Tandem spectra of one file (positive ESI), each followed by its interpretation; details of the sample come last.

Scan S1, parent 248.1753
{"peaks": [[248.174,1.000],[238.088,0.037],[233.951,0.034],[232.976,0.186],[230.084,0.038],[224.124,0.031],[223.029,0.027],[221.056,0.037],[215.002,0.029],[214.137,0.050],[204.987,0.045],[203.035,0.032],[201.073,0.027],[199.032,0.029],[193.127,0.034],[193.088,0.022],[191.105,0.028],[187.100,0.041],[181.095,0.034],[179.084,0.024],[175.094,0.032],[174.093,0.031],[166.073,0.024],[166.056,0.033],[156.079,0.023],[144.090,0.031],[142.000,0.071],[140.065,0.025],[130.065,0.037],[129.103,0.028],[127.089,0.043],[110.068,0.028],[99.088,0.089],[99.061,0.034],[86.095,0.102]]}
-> By mass alone: 130.065 C9H8N+, 86.095 C5H12N+. RT 79 s.

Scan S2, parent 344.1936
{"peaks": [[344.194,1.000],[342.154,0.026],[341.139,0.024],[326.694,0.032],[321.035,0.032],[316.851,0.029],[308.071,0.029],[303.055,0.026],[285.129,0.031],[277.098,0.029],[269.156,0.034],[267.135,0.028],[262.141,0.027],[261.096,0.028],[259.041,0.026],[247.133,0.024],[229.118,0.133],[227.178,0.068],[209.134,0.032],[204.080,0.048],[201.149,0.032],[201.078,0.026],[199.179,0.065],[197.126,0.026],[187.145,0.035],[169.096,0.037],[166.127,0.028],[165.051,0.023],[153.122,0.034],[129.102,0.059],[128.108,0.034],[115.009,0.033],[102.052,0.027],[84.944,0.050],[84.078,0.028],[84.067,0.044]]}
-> The ion is C17H27N3NaO3+. Another ion of the same compound would help confirm this. RT 86 s.

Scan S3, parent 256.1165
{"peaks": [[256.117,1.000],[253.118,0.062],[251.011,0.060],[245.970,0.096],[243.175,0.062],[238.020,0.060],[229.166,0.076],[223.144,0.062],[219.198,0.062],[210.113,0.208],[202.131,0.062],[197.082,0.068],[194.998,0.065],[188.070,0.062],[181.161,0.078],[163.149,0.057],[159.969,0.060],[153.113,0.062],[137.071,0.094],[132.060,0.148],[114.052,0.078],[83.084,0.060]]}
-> Tentative composition C12H18NO5+. Another ion of the same compound would help confirm this. RT 108 s.

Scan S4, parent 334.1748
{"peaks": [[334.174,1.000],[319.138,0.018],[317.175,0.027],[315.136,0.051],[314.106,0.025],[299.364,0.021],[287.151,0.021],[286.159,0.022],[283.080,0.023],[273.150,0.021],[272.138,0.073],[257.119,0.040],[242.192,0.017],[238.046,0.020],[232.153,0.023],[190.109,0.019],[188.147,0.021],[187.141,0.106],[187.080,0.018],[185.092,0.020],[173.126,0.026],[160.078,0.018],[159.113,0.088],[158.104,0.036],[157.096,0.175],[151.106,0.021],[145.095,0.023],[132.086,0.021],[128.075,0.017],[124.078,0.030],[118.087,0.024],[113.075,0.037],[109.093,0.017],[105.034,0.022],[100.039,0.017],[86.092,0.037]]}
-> By mass alone: 151.106 C5H15N2O3+, 100.039 C4H6NO2+. RT 113 s.

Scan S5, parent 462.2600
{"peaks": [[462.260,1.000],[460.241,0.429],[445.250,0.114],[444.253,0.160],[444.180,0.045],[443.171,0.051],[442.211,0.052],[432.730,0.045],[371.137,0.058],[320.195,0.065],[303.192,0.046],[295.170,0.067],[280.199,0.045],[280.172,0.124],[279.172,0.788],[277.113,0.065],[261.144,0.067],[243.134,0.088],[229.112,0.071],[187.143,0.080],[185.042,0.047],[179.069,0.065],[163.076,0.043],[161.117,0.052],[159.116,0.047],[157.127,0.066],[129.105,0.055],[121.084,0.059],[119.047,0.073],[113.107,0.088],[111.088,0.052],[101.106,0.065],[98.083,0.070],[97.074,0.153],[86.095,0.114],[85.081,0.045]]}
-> By mass alone: 159.116 C12H15+, 121.084 C5H13O3+, 113.107 C6H13N2+, 101.106 C5H13N2+, 86.095 C5H12N+. RT 144 s.

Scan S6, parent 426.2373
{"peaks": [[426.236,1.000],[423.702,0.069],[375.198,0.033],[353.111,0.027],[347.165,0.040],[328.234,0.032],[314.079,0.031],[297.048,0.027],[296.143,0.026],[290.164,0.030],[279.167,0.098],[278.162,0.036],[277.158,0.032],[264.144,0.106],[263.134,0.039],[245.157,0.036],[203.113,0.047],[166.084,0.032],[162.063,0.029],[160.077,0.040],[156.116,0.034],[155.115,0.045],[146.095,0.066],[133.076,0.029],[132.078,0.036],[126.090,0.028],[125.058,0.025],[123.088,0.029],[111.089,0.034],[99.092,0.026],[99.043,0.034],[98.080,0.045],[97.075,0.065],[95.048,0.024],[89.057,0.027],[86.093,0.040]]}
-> Tentative composition C24H32N3O4+. RT 159 s.
Peak assignments: 426.236 C24H32N3O4+ precursor | 328.234 C20H30N3O+ (C4H2O3 lost) | 296.143 C22H18N+ (C2H14N2O4 lost) | 290.164 C19H20N3+ (C5H12O4 lost) | 279.167 C15H23N2O3+ (C9H9NO lost) | 278.162 C18H20N3+ (C6H12O4 lost) | 277.158 C20H21O+ (C4H11N3O3 lost) | 264.144 C14H20N2O3+• | 166.084 C9H12NO2+ | 146.095 C10H12N+ | 133.076 C8H9N2+ | 126.090 C7H12NO+ | 125.058 C7H9O2+ | 99.043 C5H7O2+ | 97.075 C5H9N2+ | 95.048 C6H7O+

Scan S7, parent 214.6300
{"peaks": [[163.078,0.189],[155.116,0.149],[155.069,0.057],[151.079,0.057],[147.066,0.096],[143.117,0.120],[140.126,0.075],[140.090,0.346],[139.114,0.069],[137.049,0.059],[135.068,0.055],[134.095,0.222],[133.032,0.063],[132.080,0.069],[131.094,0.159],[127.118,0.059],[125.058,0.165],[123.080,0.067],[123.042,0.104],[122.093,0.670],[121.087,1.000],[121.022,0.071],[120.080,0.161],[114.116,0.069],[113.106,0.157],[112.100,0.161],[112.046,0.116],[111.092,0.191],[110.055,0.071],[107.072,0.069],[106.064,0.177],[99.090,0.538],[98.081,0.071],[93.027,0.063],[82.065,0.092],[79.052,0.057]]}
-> No annotation. RT 170 s.

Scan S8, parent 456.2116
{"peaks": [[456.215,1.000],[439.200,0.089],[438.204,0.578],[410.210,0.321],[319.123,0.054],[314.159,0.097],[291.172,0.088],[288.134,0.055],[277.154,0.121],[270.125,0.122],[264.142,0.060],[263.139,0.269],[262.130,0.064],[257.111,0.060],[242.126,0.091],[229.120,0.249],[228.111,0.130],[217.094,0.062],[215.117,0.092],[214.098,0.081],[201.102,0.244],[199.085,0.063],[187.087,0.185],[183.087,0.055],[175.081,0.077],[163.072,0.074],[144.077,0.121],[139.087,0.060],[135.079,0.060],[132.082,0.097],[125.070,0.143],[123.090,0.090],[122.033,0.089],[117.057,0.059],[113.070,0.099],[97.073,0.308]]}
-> By mass alone: 122.033 C5H4N3O+, 113.070 C5H9N2O+. RT 172 s.

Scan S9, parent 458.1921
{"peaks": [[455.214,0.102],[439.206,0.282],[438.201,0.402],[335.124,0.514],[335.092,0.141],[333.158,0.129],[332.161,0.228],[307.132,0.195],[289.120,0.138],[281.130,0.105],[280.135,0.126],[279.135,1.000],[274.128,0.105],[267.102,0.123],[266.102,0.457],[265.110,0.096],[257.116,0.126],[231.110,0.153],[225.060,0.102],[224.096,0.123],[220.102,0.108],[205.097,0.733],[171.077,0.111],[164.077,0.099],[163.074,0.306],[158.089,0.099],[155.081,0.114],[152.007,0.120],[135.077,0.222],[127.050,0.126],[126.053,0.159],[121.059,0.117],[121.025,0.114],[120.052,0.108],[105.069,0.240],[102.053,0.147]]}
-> By mass alone: 105.069 C8H9+, 102.053 C4H8NO2+. Ranked ion formulas (unconfirmed): C23H28N3O7+, score 0.18. RT 179 s.

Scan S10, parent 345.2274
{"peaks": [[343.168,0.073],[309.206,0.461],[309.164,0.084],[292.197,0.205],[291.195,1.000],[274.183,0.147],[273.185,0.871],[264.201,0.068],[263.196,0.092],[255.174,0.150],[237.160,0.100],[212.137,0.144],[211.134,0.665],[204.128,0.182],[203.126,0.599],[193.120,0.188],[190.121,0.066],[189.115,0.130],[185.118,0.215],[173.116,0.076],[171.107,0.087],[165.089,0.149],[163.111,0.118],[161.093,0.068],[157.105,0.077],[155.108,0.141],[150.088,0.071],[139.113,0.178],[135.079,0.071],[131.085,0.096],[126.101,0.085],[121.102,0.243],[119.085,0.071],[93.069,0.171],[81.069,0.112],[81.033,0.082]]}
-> Tentative composition C18H33O6+. The call may need more than this one scan. RT 179 s.

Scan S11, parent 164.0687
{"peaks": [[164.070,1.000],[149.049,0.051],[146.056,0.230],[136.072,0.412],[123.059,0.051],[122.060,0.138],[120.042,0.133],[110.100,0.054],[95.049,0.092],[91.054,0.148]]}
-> By mass alone: 122.060 C7H8NO+, 95.049 C6H7O+. RT 181 s.

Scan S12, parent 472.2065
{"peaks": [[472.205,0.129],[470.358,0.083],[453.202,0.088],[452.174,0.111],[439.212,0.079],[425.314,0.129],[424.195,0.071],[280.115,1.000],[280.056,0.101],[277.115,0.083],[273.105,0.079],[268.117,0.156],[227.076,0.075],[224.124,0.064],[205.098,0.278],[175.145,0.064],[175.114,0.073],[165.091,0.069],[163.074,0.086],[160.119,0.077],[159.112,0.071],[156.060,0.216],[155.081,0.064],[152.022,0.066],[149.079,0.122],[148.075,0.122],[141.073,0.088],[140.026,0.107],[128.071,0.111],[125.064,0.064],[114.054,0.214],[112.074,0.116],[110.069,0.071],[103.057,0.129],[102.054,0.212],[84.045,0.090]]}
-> By mass alone: 165.091 C10H13O2+, 128.071 C6H10NO2+, 114.054 C5H8NO2+, 102.054 C4H8NO2+, 84.045 C4H6NO+. RT 181 s.

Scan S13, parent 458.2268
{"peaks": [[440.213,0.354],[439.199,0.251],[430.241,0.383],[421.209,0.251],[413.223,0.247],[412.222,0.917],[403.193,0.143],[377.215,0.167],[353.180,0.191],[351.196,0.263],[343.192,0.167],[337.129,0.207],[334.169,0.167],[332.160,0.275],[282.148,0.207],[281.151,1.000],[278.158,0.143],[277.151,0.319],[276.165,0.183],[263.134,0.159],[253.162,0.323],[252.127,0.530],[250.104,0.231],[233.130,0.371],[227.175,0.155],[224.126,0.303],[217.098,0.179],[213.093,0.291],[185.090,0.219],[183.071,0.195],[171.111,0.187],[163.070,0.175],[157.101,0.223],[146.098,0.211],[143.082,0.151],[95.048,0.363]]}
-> Precursor loses H2O to 440.213. By mass alone: 157.101 C12H13+. RT 182 s.

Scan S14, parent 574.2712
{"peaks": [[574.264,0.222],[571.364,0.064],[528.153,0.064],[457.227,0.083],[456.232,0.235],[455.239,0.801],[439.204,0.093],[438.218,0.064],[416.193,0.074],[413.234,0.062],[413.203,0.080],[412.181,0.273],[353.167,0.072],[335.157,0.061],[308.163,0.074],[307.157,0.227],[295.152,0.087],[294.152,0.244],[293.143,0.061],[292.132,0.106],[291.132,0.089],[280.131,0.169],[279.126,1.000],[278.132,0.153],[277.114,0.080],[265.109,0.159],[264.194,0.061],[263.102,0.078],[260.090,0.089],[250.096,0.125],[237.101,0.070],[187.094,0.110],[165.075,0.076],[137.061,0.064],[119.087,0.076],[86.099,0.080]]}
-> Tentative composition C33H37FN3O5+. RT 186 s.
Peak assignments: 574.264 C33H37FN3O5+ precursor | 457.227 C29H30FN2O2+ (C4H7NO3 lost) | 456.232 C30H31FNO2+ (C3H6N2O3 lost) | 455.239 C25H33N3O5+• | 439.204 C30H28FO2+ (C3H9N3O3 lost) | 438.218 C30H29FNO+ (C3H8N2O4 lost) | 413.234 C28H30FN2+ (C5H7NO5 lost) | 413.203 C23H29N2O5+ (C10H8FN lost) | 353.167 C26H22F+ | 335.157 C17H23N2O5+ | 307.157 C20H20FN2+ | 295.152 C16H23O5+ | 294.152 C19H19FN2+• | 293.143 C19H18FN2+ | 279.126 C18H16FN2+ | 278.132 C19H17FN+ | 165.075 C6H13O5+ | 119.087 C6H12FO+

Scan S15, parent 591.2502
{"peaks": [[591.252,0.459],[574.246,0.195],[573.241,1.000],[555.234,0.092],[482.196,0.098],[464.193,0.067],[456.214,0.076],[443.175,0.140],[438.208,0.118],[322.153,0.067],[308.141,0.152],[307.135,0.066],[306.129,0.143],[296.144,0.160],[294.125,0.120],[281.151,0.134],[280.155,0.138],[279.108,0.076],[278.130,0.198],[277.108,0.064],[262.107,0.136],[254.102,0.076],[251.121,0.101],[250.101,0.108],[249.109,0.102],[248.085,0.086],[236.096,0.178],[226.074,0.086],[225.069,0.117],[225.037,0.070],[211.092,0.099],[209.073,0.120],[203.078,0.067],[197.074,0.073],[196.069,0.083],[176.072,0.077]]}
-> Tentative composition C33H36FN2O7+. This scan alone may not settle the call. RT 189 s.
Peak assignments: 591.252 C33H36FN2O7+ precursor | 306.129 C20H17FNO+ | 254.102 C9H17FNO6+ | 250.101 C17H13FN+ | 249.109 C14H17O4+ | 248.085 C17H11FN+ | 236.096 C17H13F+• | 211.092 C6H15N2O6+ | 197.074 C14H10F+

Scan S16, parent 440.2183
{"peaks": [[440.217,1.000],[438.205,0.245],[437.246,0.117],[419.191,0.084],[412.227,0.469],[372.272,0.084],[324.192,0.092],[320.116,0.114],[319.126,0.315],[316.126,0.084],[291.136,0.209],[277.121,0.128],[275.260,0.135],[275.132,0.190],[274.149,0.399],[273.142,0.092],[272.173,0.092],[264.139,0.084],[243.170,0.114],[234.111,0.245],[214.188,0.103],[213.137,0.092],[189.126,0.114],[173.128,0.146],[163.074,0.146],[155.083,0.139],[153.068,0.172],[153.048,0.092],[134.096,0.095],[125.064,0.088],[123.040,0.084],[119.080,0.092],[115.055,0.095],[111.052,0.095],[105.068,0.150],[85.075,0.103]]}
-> By mass alone: 134.096 C9H12N+, 85.075 C4H9N2+. RT 191 s.

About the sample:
Organism: Homo sapiens
Instrument: maXis
Study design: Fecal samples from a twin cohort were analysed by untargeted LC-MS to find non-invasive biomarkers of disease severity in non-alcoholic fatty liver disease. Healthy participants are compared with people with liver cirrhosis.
Extract: methanol-water (1:1)
Clinical group: healthy
Method: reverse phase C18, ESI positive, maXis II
Material: feces
Dataset: twin study
Tags: fecal, NAFLD, twins
